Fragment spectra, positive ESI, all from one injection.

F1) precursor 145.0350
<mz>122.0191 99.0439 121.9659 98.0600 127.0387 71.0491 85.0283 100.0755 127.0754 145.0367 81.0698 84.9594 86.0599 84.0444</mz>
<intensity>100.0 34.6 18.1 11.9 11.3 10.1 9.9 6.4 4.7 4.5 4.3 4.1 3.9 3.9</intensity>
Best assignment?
Low-mass fragments fit 99.0439 C5H7O2+, 85.0283 C4H5O2+, 71.0491 C4H7O+. RT = 28 s

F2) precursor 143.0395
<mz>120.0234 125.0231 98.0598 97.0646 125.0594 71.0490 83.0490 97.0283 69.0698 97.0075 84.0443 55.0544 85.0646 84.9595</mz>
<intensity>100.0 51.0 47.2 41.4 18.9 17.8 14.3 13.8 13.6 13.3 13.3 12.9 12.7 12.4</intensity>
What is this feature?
Low-mass fragments fit 98.0598 C5H8NO+, 97.0646 C6H9O+, 71.0490 C4H7O+. RT = 28 s

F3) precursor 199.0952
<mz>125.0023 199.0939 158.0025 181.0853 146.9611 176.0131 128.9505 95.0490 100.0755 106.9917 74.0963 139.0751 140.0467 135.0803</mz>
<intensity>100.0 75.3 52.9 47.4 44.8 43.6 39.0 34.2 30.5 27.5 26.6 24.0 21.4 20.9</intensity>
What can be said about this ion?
Mass differences fit H2O to 181.0853, C2H4O2 to 139.0751, CH2O2 + H2O to 135.0803. Low-mass fragments fit 135.0803 C9H11O+, 95.0490 C6H7O+. RT = 29 s

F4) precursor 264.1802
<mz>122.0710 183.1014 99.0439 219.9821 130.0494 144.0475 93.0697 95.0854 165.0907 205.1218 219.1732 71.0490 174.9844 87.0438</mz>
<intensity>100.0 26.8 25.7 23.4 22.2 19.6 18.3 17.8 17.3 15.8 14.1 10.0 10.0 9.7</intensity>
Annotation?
Best ion formula, uncertain: C12H26NO5+. This scan alone may not settle the call. Much of the strong signal is not assigned to this ion. RT = 29 s

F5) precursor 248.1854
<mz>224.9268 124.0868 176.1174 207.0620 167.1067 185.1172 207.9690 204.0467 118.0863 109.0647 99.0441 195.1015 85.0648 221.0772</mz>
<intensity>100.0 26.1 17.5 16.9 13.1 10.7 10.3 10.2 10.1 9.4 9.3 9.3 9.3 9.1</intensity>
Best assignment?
Best ion formula, uncertain: C12H26NO4+. Much of the strong signal is not assigned to this ion. RT = 29 s

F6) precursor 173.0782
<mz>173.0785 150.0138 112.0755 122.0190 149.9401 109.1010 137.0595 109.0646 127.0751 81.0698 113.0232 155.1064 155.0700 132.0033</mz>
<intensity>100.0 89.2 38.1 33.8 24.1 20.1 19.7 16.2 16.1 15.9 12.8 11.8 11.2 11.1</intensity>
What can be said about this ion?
The ion is C6H14NaO4+. This ion alone may not settle the call. Much of the strong signal is not assigned to this ion. RT = 30 s

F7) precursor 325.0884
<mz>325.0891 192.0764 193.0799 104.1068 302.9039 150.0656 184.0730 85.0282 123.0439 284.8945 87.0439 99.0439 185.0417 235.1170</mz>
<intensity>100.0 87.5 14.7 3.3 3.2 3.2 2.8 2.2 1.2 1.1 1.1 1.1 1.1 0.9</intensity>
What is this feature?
[M+Na]+ of C13H18O8; probably Methoxybenzenediol + O-Hex, COc1cc(O)ccc1OC1OC(CO)C(O)C(O)C1O or a near isomer. RT = 30 s.
Ranked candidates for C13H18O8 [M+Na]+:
- salirepin, OCc1cc(O)ccc1OC1OC(CO)C(O)C(O)C1O 0.11
- Methoxybenzenediol + O-Hex, COc1cc(O)ccc1OC1OC(CO)C(O)C(O)C1O 0.10
- Tachioside, COc1cc(OC2OC(CO)C(O)C(O)C2O)ccc1O 0.05
- COc1cc(O)cc(OC2OC(CO)C(O)C(O)C2O)c1 0.04
- none of these 0.70

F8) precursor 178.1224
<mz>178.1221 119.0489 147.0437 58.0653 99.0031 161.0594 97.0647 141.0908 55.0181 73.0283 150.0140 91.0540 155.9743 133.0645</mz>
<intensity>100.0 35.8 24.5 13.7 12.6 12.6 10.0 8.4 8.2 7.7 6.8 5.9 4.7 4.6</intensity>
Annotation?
Mass differences fit C2H7N to 133.0645, C3H9N to 119.0489. The ion is C11H16NO+. RT = 31 s

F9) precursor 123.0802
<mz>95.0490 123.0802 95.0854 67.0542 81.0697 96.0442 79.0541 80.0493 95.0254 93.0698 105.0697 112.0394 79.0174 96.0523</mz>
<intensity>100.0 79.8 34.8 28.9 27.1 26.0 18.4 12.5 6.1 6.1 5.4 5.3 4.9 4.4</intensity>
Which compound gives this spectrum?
Mass differences fit CO to 95.0854, C2H4 to 95.0490, C2H2O to 81.0697. Likely formula C8H10O ([M+H]+, ion C8H11O+). RT = 32 s.
Ranked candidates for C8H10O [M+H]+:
- 4-Ethylphenol, CCc1ccc(O)cc1 0.06
- 2-Phenylethanol, OCCc1ccccc1 0.03
- 2-Ethylphenol, CCc1ccccc1O 0.03
- none of these 0.88

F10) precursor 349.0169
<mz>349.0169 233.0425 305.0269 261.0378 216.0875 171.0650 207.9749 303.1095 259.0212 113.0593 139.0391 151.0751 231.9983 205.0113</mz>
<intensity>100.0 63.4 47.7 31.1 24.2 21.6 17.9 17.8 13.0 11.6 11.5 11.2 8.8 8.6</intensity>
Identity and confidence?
Mass differences fit CO2 to 305.0269. Low-mass fragments fit 139.0391 C7H7O3+. RT = 32 s

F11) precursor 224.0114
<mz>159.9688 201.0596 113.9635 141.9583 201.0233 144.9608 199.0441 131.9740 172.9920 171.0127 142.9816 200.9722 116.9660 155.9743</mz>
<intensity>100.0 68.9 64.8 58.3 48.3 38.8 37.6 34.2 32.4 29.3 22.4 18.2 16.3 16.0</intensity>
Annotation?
Reads as iron adduct ion (FeC7H10N3O2+). This scan alone may not settle the call. RT = 32 s

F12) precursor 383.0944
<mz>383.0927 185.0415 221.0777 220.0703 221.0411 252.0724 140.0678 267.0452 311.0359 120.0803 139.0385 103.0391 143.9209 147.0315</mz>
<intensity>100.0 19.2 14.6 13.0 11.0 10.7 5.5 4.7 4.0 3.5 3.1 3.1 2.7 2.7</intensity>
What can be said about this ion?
Mass differences fit C6H10O5 to 221.0411. Low-mass fragments fit 120.0803 C8H10N+, 103.0391 C4H7O3+. Often a marker: 120.0803 (phenylalanine immonium); isomers are possible. RT = 33 s

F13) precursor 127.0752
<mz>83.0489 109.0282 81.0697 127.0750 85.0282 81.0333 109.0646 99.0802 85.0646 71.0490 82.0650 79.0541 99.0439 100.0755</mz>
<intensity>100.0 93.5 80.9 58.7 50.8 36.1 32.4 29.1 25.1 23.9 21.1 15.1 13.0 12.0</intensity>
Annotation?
Mass differences fit H2O to 109.0646, C3H6 to 85.0282, CH2O2 to 81.0697, C2H6O to 81.0333. Likely formula C7H10O2 ([M+H]+, ion C7H11O2+). RT = 33 s

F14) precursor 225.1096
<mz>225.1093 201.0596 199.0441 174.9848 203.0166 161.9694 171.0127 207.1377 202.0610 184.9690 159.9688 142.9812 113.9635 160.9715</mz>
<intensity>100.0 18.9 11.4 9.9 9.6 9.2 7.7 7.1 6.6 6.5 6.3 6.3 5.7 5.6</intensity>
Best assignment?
Best ion formula, uncertain: C10H18NaO4+. This scan alone may not settle the call. RT = 33 s

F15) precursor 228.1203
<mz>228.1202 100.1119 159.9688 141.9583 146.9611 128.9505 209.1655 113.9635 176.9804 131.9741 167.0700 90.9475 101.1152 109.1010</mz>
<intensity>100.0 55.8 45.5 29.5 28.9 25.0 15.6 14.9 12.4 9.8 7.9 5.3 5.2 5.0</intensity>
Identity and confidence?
Best ion formula, uncertain: C9H19NNaO4+. This ion alone may not settle the call. RT = 34 s

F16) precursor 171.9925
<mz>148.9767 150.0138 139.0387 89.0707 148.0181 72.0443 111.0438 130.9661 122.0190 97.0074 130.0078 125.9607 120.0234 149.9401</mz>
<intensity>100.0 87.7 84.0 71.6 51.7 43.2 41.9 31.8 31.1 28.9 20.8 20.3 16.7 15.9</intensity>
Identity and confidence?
Likely inorganic or metal-containing ion. This scan alone may not settle the call. RT = 34 s

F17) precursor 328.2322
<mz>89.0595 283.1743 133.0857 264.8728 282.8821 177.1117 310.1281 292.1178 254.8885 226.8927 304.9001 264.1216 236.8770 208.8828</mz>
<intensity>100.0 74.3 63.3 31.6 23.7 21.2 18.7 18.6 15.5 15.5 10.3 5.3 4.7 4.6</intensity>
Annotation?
Mass differences fit C2H7N to 283.1743. Assigned ions: 283.1743 C12H27O7+, 133.0857 C6H13O3+, 89.0595 C4H9O2+. Best ion formula, uncertain: C14H34NO7+. RT = 35 s.
Ranked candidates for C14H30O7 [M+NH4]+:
- CCOCCOCCOCCOCCOCCOCCO 0.28
- CCC(O)COCCOCCOCCOCCOCCO 0.07
- none of these 0.65

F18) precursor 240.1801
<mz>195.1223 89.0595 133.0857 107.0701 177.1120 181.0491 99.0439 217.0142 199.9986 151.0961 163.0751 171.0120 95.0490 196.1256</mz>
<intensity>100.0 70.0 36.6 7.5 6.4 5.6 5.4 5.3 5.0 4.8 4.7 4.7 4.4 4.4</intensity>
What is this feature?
Mass differences fit C2H7N to 195.1223. [M+NH4]+ of C10H22O5, probably 3,6,9,12-Tetraoxatetradecan-1-ol, CCOCCOCCOCCOCCO. Class: Organooxygen compounds. RT = 35 s.
Ranked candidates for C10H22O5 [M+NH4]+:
- 3,6,9,12-Tetraoxatetradecan-1-ol, CCOCCOCCOCCOCCO 0.70
- none of these 0.30

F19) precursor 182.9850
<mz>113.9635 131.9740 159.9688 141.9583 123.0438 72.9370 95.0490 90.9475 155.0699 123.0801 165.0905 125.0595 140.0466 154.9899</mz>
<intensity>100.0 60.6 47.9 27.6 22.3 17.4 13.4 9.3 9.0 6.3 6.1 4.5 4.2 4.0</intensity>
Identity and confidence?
Reads as iron adduct ion (FeC5H7N2O2+). This scan alone may not settle the call. RT = 36 s

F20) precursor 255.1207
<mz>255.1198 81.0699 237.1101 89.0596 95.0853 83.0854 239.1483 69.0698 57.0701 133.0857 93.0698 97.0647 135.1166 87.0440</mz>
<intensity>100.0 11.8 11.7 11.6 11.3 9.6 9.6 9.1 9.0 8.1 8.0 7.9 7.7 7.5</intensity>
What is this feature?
Mass differences fit H2O to 237.1101. Peaks explained: 237.1101 C11H18NaO4+, 81.0699 C6H9+. Likely formula C11H20O5 ([M+Na]+, ion C11H20NaO5+). RT = 38 s

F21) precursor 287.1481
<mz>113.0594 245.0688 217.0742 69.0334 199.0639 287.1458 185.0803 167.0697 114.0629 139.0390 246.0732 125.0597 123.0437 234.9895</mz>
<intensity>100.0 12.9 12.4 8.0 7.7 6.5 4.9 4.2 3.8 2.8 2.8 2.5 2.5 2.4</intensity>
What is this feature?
[M+H]+ of C14H22O6, probably C=C(C)C(=O)OCCOCCOCCOC(=O)C(=C)C. RT = 39 s.
Ranked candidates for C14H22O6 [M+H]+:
- C=C(C)C(=O)OCCOCCOCCOC(=O)C(=C)C 0.74
- none of these 0.26

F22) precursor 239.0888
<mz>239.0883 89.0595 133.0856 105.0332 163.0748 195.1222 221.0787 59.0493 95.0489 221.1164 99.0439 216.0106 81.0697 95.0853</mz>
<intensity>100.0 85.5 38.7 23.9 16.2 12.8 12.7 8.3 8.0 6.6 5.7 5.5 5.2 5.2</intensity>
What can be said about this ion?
Mass differences fit H2O to 221.0787. Likely formula C10H16O5 ([M+Na]+, ion C10H16NaO5+). This scan alone may not settle the call. RT = 40 s

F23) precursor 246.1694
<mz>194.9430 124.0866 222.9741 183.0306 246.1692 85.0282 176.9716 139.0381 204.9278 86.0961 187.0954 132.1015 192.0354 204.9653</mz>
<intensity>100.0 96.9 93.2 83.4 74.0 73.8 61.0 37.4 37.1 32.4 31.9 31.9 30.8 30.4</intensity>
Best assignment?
Mass differences fit C3H9N to 187.0954. The ion is C12H24NO4+. This scan alone may not settle the call. Much of the strong signal is not assigned to this ion. RT = 40 s

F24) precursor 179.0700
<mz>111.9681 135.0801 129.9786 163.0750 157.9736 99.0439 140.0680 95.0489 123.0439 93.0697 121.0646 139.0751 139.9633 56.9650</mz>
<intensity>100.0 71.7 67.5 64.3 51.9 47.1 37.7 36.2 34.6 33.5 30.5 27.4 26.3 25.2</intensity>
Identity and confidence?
Mass differences fit CO2 to 135.0801, C3H2O3 to 93.0697. Likely formula C10H10O3 ([M+H]+, ion C10H11O3+). Much of the strong signal is not assigned to this ion. RT = 42 s

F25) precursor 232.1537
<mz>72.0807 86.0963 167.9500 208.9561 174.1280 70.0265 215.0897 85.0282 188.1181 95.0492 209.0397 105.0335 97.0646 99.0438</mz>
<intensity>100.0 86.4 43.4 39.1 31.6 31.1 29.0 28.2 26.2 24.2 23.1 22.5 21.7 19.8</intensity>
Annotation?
Mass differences fit C6H10O4 to 86.0963. Best ion formula, uncertain: C11H22NO4+. RT = 43 s

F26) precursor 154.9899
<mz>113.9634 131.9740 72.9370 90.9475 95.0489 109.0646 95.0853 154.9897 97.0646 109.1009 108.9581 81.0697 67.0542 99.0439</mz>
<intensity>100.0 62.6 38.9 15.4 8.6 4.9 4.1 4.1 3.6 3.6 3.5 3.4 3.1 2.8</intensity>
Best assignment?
Likely inorganic or metal-containing ion. RT = 43 s

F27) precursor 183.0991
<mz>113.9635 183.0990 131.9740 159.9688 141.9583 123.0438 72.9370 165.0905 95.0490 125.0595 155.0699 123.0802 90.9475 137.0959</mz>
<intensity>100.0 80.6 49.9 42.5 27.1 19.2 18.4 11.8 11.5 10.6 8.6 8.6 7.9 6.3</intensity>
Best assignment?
The ion is C6H11N6O+. This scan alone may not settle the call. Much of the strong signal is not assigned to this ion. RT = 44 s

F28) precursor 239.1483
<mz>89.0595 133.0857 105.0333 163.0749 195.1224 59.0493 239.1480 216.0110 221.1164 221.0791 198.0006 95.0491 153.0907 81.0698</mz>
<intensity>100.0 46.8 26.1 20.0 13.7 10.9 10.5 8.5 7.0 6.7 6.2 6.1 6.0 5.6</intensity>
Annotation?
[M+H]+ of C10H22O6; probably pentaethylene glycol, OCCOCCOCCOCCOCCO or a near isomer. Class: Organooxygen compounds. RT = 44 s.
Ranked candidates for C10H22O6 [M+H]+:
- pentaethylene glycol, OCCOCCOCCOCCOCCO 0.39
- none of these 0.61

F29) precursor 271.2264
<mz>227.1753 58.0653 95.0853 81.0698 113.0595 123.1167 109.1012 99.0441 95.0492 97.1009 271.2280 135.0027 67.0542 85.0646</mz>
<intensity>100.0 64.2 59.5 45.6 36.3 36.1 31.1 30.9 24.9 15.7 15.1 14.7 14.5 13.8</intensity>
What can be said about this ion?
Likely formula C16H30O3 ([M+H]+, ion C16H31O3+). RT = 44 s

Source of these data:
Source given for the study: built environment
Mass spectrometer: Q Exactive
Study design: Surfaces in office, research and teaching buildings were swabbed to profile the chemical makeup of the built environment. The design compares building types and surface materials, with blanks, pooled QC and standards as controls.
This injection: material: metal surface swab; method: C18 positive ESI Q Exactive Plus; extract: 50% ethanol; surface location: door_handle_labOrOffice; setting: office building
Dataset: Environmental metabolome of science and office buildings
Keywords: built environment
